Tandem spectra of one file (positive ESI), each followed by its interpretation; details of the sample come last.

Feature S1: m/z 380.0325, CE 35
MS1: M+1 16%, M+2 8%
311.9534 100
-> Reads as inorganic or metal-containing ion. A better scan would help confirm this. RT = 14.0 min

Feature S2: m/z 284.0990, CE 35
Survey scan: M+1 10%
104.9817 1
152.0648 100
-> Tentative composition C10H14N5O5+. A better scan would help confirm this. Much of the strong signal is not assigned to this ion. RT = 11.8 min

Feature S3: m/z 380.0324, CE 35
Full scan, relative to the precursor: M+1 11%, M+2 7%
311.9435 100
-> Reads as inorganic or metal-containing ion. A better scan would help confirm this. RT = 13.9 min

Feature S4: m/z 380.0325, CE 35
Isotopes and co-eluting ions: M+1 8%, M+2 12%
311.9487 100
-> Reads as inorganic or metal-containing ion. A better scan would help confirm this. RT = 14.0 min

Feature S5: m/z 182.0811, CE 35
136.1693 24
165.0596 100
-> Composition C9H12NO3+; not identified further. A better scan would help confirm this. Much of the strong signal is not assigned to this ion. RT = 12.0 min

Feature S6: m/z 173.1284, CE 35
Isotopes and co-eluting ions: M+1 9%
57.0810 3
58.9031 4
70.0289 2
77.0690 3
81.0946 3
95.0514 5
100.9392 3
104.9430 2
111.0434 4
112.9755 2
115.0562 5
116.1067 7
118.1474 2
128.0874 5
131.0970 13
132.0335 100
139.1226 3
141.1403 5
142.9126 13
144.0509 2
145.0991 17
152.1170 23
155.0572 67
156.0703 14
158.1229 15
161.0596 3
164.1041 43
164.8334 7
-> Tentative composition C8H17N2O2+. This ion alone may not settle the call. Much of the strong signal is not assigned to this ion. RT = 12.3 min

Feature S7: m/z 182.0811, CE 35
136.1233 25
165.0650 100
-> Tentative composition C9H12NO3+. Much of the strong signal is not assigned to this ion. RT = 12.1 min

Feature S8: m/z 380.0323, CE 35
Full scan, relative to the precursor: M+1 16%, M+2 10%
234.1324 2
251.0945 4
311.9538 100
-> Reads as inorganic or metal-containing ion. A better scan would help confirm this. RT = 13.8 min

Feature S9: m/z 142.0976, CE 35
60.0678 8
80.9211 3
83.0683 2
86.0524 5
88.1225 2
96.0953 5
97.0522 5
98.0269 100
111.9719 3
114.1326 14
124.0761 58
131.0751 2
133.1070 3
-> Tentative composition C6H12N3O+. A better scan would help confirm this. Much of the strong signal is not assigned to this ion. RT = 13.9 min

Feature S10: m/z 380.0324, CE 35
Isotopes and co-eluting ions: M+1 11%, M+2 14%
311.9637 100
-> Reads as inorganic or metal-containing ion. A better scan would help confirm this. RT = 13.4 min

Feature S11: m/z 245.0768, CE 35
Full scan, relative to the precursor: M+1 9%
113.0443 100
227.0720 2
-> Composition C9H13N2O6+; not identified further. A better scan would help confirm this. RT = 11.7 min

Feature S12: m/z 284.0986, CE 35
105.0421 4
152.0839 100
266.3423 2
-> Tentative composition C10H14N5O5+. A better scan would help confirm this. RT = 11.8 min.
Possible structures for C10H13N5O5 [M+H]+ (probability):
  Guanosine, Nc1nc2c(ncn2C2OC(CO)C(O)C2O)c(=O)[nH]1 21%
  Crotonoside, Nc1nc(O)nc2c1ncn2C1OC(CO)C(O)C1O 3%
  something else 76%

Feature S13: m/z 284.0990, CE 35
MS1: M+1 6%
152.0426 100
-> Tentative composition C10H14N5O5+. A better scan would help confirm this. RT = 11.7 min.
Possible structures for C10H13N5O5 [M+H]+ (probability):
  Guanosine, Nc1nc2c(ncn2C2OC(CO)C(O)C2O)c(=O)[nH]1 21%
  Crotonoside, Nc1nc(O)nc2c1ncn2C1OC(CO)C(O)C1O 3%
  something else 76%

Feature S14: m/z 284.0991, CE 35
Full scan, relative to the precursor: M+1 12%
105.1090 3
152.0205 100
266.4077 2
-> Tentative composition C10H14N5O5+. A better scan would help confirm this. RT = 11.8 min.
Possible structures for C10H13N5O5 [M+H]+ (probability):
  Guanosine, Nc1nc2c(ncn2C2OC(CO)C(O)C2O)c(=O)[nH]1 21%
  Crotonoside, Nc1nc(O)nc2c1ncn2C1OC(CO)C(O)C1O 3%
  something else 76%

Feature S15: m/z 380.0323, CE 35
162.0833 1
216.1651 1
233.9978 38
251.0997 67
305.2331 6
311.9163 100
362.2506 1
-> Reads as inorganic or metal-containing ion. A better scan would help confirm this. The spectrum may be mixed. RT = 13.7 min

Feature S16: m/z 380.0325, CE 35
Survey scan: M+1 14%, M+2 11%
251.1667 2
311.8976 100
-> Reads as inorganic or metal-containing ion. A better scan would help confirm this. RT = 13.5 min

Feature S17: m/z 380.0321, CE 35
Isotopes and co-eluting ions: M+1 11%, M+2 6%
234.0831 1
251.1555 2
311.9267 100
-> Reads as inorganic or metal-containing ion. A better scan would help confirm this. RT = 13.9 min

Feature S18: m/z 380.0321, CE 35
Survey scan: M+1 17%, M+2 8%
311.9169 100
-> Reads as inorganic or metal-containing ion. A better scan would help confirm this. RT = 13.9 min

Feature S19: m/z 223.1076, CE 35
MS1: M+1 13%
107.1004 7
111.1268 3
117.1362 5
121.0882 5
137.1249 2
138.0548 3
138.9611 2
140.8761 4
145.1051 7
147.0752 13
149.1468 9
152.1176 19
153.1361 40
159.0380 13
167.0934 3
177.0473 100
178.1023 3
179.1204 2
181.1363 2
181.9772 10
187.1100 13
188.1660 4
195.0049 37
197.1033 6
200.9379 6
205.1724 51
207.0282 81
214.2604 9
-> Tentative composition C11H15N2O3+. This ion alone may not settle the call. Much of the strong signal is not assigned to this ion. RT = 12.1 min

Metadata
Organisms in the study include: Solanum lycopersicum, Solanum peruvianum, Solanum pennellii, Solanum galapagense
MS platform: LTQ-FT (Thermo Fisher Scientific)
Sample: tissue: fruit; cultivar: LA1408; organism: Solanum galapagense
Dataset: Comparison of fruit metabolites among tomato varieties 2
